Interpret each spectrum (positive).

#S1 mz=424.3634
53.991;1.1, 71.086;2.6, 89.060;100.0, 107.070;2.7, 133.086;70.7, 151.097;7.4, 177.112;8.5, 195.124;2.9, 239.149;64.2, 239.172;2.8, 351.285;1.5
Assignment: [M+NH4]+ of C22H46O6; probably Laureth-5, CCCCCCCCCCCCOCCOCCOCCOCCOCCO or a near isomer. Class: Organooxygen compounds. (p = 0.78). It comes off at 7.0 min.
Chance of each structure for C22H46O6 [M+NH4]+: Laureth-5, CCCCCCCCCCCCOCCOCCOCCOCCOCCO, p=0.49; CCCCCCCCCCC(C)OCCOCCOCCOCCOCCO, p=0.17; CCCCCCCCCC(CC)OCCOCCOCCOCCOCCO, p=0.09; CCCCCCCC(CCCC)OCCOCCOCCOCCOCCO, p=0.04; something else, p=0.21
Fragment ions: m/z 239.149 C10H23O6+; m/z 151.097 C6H15O4+

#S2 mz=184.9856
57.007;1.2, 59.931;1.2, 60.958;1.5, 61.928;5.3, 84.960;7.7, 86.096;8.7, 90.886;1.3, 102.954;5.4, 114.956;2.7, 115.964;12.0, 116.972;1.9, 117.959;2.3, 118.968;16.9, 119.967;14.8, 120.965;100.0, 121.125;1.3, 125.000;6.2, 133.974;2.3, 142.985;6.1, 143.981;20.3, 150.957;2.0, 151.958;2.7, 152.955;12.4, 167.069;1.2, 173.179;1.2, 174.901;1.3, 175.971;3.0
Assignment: Likely inorganic or metal-containing ion. (p = 0.80). It comes off at 6.9 min.

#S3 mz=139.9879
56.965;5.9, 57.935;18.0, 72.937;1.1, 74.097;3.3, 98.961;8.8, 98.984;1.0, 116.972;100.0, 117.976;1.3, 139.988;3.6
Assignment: Likely inorganic or metal-containing ion. This scan alone may not settle the call. (p = 0.78). It comes off at 7.0 min.

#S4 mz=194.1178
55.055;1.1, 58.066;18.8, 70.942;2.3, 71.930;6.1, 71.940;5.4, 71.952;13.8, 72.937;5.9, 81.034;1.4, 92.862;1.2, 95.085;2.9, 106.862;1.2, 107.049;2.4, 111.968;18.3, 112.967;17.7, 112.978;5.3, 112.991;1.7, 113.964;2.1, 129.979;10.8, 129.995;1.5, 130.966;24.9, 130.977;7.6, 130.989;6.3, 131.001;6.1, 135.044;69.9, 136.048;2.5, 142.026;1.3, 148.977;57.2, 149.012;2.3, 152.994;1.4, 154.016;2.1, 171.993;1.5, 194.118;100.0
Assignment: [M]+ of C11H16NO2; best candidate, uncertain: (4-carboxyphenyl)methyl-trimethylazanium, C[N+](C)(C)Cc1ccc(C(=O)O)cc1. It comes off at 6.9 min.

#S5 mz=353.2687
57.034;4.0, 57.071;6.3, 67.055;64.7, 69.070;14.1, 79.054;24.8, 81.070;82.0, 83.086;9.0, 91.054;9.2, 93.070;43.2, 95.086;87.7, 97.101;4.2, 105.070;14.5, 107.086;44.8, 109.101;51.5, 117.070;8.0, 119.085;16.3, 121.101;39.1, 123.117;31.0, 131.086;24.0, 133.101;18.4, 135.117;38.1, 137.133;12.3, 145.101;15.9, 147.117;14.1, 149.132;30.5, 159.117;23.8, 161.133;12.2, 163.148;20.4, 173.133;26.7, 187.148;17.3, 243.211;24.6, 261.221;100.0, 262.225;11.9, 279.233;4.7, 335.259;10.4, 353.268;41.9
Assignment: Tentatively the lipid MG 18:3 (C21H36O4, [M+H]+). (p = 0.57). It comes off at 6.9 min.
Fragment ions: m/z 353.268 C21H37O4+ precursor; m/z 335.259 C21H35O3+ (loss of H2O); m/z 279.233 C18H31O2+ (loss of C3H6O2); m/z 261.221 C18H29O+ (loss of C3H8O3); m/z 243.211 C18H27+; m/z 187.148 C14H19+; m/z 173.133 C13H17+; m/z 163.148 C12H19+; m/z 161.133 C12H17+; m/z 159.117 C12H15+; m/z 149.132 C11H17+; m/z 147.117 C11H15+; m/z 145.101 C11H13+; m/z 137.133 C10H17+; m/z 135.117 C10H15+; m/z 133.101 C10H13+; m/z 131.086 C10H11+; m/z 123.117 C9H15+; m/z 121.101 C9H13+; m/z 119.085 C9H11+; m/z 117.070 C9H9+; m/z 109.101 C8H13+; m/z 107.086 C8H11+; m/z 105.070 C8H9+; m/z 97.101 C7H13+; m/z 95.086 C7H11+; m/z 93.070 C7H9+; m/z 91.054 C7H7+; m/z 83.086 C6H11+; m/z 81.070 C6H9+; m/z 79.054 C6H7+; m/z 69.070 C5H9+; m/z 67.055 C5H7+; m/z 57.071 C4H9+

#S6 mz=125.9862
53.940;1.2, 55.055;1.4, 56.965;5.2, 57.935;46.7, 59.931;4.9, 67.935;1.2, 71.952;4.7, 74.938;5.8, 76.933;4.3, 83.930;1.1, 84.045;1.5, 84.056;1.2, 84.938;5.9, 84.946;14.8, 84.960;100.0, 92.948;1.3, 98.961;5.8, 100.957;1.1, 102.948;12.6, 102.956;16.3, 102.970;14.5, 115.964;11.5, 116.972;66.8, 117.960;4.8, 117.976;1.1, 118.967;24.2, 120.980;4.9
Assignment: Likely inorganic or metal-containing ion. (p = 0.80). It comes off at 7.0 min.

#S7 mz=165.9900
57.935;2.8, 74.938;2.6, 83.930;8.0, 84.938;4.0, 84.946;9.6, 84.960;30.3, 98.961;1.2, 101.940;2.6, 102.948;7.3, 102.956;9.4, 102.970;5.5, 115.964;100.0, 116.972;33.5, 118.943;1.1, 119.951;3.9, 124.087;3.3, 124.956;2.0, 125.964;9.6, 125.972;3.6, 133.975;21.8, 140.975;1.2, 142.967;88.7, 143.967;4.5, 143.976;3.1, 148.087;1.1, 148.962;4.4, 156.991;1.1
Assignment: Likely inorganic or metal-containing ion. (p = 0.80). It comes off at 7.0 min.

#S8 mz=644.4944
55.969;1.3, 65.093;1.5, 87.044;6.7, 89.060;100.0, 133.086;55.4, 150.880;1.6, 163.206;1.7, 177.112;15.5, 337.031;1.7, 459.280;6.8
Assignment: Likely formula C32H66O11 ([M+NH4]+, ion C32H70NO11+). (p = 0.89). It comes off at 6.9 min.
Chance of each structure for C32H66O11 [M+NH4]+: CCCCCCCCCCCCOCCOCCOCCOCCOCCOCCOCCOCCOCCOCCO, p=0.37; CC(C)CC(C)CC(CC(C)C)OCCOCCOCCOCCOCCOCCOCCOCCOCCOCCO, p=0.06; CCCCCCCCCCC(C)OCCOCCOCCOCCOCCOCCOCCOCCOCCOCCO (in silico), p=0.04; something else, p=0.53
Fragment ions: m/z 459.280 C20H43O11+; m/z 177.112 C8H17O4+; m/z 133.086 C6H13O3+; m/z 89.060 C4H9O2+; m/z 87.044 C4H7O2+

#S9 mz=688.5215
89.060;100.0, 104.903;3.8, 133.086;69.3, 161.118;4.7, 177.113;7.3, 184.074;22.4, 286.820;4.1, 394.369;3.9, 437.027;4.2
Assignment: [M+NH4]+ of C34H70O12; a weak lead is CCCCCCCCCCCCOCCOCCOCCOCCOCCOCCOCCOCCOCCOCCOCCO or something close to it. (p = 0.59). It comes off at 6.9 min.
Chance of each structure for C34H70O12 [M+NH4]+: CCCCCCCCCCCCOCCOCCOCCOCCOCCOCCOCCOCCOCCOCCOCCO, p=0.59; something else, p=0.41
Fragment ions: m/z 184.074 C9H12O4+•; m/z 177.113 C8H17O4+; m/z 161.118 C8H17O3+; m/z 133.086 C6H13O3+; m/z 89.060 C4H9O2+

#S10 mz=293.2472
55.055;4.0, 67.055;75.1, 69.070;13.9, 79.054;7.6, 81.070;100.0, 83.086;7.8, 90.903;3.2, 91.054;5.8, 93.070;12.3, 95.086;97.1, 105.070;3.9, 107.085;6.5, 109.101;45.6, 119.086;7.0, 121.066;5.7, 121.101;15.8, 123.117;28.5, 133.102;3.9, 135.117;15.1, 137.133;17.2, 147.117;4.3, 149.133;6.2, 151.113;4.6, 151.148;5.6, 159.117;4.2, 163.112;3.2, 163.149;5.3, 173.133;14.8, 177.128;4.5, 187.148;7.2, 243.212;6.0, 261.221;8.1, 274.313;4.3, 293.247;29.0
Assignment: Tentatively the lipid FA 18:3 methyl ester (C19H32O2, [M+H]+). (p = 0.59). It comes off at 7.1 min.
Fragment ions: m/z 293.247 C19H33O2+ precursor; m/z 261.221 C18H29O+ (loss of CH4O); m/z 243.212 C18H27+ (loss of CH6O2); m/z 177.128 C12H17O+; m/z 163.149 C12H19+; m/z 159.117 C12H15+; m/z 151.148 C11H19+; m/z 149.133 C11H17+; m/z 147.117 C11H15+; m/z 137.133 C10H17+; m/z 135.117 C10H15+; m/z 123.117 C9H15+; m/z 121.101 C9H13+; m/z 121.066 C8H9O+; m/z 119.086 C9H11+; m/z 109.101 C8H13+; m/z 107.085 C8H11+; m/z 95.086 C7H11+; m/z 93.070 C7H9+; m/z 91.054 C7H7+; m/z 83.086 C6H11+; m/z 81.070 C6H9+; m/z 79.054 C6H7+; m/z 69.070 C5H9+; m/z 67.055 C5H7+

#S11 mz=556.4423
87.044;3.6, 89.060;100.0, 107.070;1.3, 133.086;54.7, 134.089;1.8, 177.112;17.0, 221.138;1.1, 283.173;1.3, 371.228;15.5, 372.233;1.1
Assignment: [M+NH4]+ of C28H58O9; probably Octaethylene glycol monododecyl ether, CCCCCCCCCCCCOCCOCCOCCOCCOCCOCCOCCOCCO or a near isomer. Class: Organooxygen compounds. (p = 0.75). It comes off at 6.9 min.
Chance of each structure for C28H58O9 [M+NH4]+: Octaethylene glycol monododecyl ether, CCCCCCCCCCCCOCCOCCOCCOCCOCCOCCOCCOCCO, p=0.75; something else, p=0.25
Fragment ions: m/z 371.228 C16H35O9+; m/z 177.112 C8H17O4+; m/z 133.086 C6H13O3+; m/z 89.060 C4H9O2+

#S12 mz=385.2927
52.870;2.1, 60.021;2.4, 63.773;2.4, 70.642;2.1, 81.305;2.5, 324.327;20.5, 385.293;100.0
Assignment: Best ion formula, uncertain: C20H42NaO5+. This ion alone may not settle the call. It comes off at 7.0 min.

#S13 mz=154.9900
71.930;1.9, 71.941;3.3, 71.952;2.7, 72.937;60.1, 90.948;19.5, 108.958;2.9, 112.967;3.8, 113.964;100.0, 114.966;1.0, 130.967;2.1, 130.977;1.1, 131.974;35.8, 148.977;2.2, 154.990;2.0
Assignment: Likely inorganic or metal-containing ion. (p = 0.80). It comes off at 7.0 min.

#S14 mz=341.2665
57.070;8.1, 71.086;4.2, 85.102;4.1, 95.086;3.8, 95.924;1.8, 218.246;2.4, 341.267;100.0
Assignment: [M+Na]+ of C18H38O4; a weak lead is Triethylene Glycol Monododecyl Ether, CCCCCCCCCCCCOCCOCCOCCO or something close to it. Class: Organooxygen compounds. This ion alone may not settle the call. (p = 0.64). It comes off at 7.1 min.
Fragment ions: m/z 341.267 C18H38NaO4+ precursor; m/z 95.086 C7H11+; m/z 85.102 C6H13+; m/z 71.086 C5H11+; m/z 57.070 C4H9+

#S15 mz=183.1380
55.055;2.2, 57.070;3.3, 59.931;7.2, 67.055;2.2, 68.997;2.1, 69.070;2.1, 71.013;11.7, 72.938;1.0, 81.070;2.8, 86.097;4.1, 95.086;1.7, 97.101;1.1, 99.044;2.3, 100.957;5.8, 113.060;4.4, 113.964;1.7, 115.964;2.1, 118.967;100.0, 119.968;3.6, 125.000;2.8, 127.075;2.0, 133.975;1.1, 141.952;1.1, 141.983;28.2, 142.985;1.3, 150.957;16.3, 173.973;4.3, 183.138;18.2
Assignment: Best ion formula, uncertain: C11H19O2+. Some main peaks are unassigned, so the spectrum may be mixed. It comes off at 6.9 min.

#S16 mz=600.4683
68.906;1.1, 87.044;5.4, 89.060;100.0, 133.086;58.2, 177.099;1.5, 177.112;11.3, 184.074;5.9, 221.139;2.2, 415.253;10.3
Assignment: [M+NH4]+ of C30H62O10; probably Polidocanol, CCCCCCCCCCCCOCCOCCOCCOCCOCCOCCOCCOCCOCCO or a near isomer. (p = 0.86). It comes off at 6.9 min.
Chance of each structure for C30H62O10 [M+NH4]+: Polidocanol, CCCCCCCCCCCCOCCOCCOCCOCCOCCOCCOCCOCCOCCO, p=0.86; something else, p=0.14
Fragment ions: m/z 415.253 C18H39O10+; m/z 177.112 C8H17O4+; m/z 133.086 C6H13O3+; m/z 89.060 C4H9O2+; m/z 87.044 C4H7O2+

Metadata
Sample origin: Mus musculus
MS platform: Q Exactive
Preparation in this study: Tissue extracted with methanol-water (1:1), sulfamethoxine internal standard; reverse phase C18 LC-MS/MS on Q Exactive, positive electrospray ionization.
Sex: female
Material: adrenal gland
Method: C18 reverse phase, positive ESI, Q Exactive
Extract: methanol-water (1:1)
Dataset: ABX 3D Mouse Plates 17-21
Accession: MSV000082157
